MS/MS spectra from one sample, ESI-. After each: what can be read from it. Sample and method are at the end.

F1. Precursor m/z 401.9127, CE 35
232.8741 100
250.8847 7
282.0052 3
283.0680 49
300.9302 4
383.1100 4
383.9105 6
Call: Likely inorganic or metal-containing ion. Confidence 0.65.

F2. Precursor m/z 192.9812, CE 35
57.0341 4
59.0134 3
73.0293 18 C3H5O2-
79.9571 40
80.9650 81 HO3S-
85.0293 8 C4H5O2-
87.0084 4 C3H3O3-
96.9598 6 HO4S-
101.0241 8 C4H5O3-
103.0034 15 C3H3O4-
106.9806 4
109.9337 15
111.0085 38 C5H3O3-
112.0118 40
113.0124 5
113.0241 30 C5H5O3-
115.0032 4
129.0190 20 C5H5O4-
131.0343 3
136.9911 12 C3H5O4S-
148.0765 5
150.0558 47
162.9701 5 C4H3O5S-
163.8875 20
164.0714 5
164.8952 18
164.9860 100 C4H5O5S-
174.0122 10
Call: Tentative composition C5H5O6S-. Confidence 0.57.

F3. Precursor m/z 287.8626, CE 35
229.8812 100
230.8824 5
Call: Likely inorganic or metal-containing ion. Confidence 0.65.

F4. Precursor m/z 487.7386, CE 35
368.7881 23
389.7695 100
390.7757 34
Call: Likely inorganic or metal-containing ion. Confidence 0.80.

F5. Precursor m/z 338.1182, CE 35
166.0982 8 C8H12N3O-
243.1136 10 C14H15N2O2-
260.1402 100 C14H18N3O2-
261.1437 12
264.0987 3
304.1300 34 C15H18N3O4-
305.1334 4
321.0911 9 C15H17N2O4S-
Call: Ion C15H20N3O4S-, likely [M-H]- of C15H21N3O4S; structure open. Class: Carboxylic acids and derivatives. Confidence 0.89.
Chance of each structure for C15H21N3O4S [M-H]-: CC1(C)SC(CNC(=O)C(N)c2ccc(O)cc2)NC1C(=O)O: 0.46 | none of these: 0.54

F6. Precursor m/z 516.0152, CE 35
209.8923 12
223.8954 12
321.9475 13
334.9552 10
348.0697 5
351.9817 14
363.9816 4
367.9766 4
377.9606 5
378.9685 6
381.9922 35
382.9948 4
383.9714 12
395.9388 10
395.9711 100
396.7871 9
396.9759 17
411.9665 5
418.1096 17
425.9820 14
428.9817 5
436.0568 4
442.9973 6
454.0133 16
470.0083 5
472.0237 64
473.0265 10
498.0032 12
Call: Likely inorganic or metal-containing ion. Confidence 0.65.

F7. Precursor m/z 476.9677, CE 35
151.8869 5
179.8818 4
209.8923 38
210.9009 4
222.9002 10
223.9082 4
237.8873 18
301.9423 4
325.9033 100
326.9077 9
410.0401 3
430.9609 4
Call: Likely inorganic or metal-containing ion. Confidence 0.65.

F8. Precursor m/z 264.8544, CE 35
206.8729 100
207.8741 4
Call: Likely inorganic or metal-containing ion. Confidence 0.65.

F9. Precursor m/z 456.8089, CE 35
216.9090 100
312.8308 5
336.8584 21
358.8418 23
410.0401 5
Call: Likely inorganic or metal-containing ion. Confidence 0.80.

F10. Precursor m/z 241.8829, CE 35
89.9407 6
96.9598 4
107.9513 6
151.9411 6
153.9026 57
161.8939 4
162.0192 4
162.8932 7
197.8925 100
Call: Likely inorganic or metal-containing ion. Confidence 0.80.

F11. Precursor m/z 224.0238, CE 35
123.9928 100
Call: Tentative composition C6H10NO6S-. This scan alone may not settle the call. Much of the strong signal is not assigned to this ion.

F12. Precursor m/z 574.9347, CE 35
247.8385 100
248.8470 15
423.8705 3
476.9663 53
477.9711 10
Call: Likely inorganic or metal-containing ion. Confidence 0.65.

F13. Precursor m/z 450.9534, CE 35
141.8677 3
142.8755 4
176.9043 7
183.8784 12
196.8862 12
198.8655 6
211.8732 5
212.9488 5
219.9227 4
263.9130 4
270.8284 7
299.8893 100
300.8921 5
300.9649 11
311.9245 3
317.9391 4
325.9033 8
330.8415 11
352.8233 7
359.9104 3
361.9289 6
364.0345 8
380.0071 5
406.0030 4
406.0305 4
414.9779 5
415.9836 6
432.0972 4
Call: Likely inorganic or metal-containing ion. Confidence 0.65.

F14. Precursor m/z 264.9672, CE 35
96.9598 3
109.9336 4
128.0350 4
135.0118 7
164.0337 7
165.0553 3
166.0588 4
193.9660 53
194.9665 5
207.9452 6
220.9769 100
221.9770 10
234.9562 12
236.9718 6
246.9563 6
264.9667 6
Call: Likely inorganic or metal-containing ion. Confidence 0.65.

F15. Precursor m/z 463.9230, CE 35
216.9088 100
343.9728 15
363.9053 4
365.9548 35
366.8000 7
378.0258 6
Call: Likely inorganic or metal-containing ion. Confidence 0.80.

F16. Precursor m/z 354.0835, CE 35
95.0134 5 C5H3O2-
113.0241 100 C5H5O3-
165.0413 27 C5H9O6-
175.0245 69 C6H7O6-
176.0281 4
178.0507 12 C9H8NO3-
179.0571 35 C6H11O6-
193.0346 5 C6H9O7-
203.9186 16
221.9289 14
232.8740 6
234.8695 7
234.9914 10
247.9089 23
247.9444 5
254.8560 10
255.8549 3
256.8508 16
273.9415 10
274.8254 6
275.0760 5
285.9411 8
309.9088 5
324.1177 9
325.1155 10
336.0722 13 C15H14NO8-
338.1359 9
338.1722 4
Call: Tentative composition C15H16NO9-. Confidence 0.64.

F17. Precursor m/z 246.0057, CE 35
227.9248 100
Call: Tentative composition C6H9NNaO6S-. This ion alone may not settle the call. Much of the strong signal is not assigned to this ion.

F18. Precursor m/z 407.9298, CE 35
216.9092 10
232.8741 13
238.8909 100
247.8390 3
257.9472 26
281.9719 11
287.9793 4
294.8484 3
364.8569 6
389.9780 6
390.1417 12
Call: Likely inorganic or metal-containing ion. Confidence 0.65.

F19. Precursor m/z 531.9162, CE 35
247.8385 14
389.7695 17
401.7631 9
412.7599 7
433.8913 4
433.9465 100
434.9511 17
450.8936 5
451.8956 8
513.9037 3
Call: Likely inorganic or metal-containing ion. Confidence 0.65.
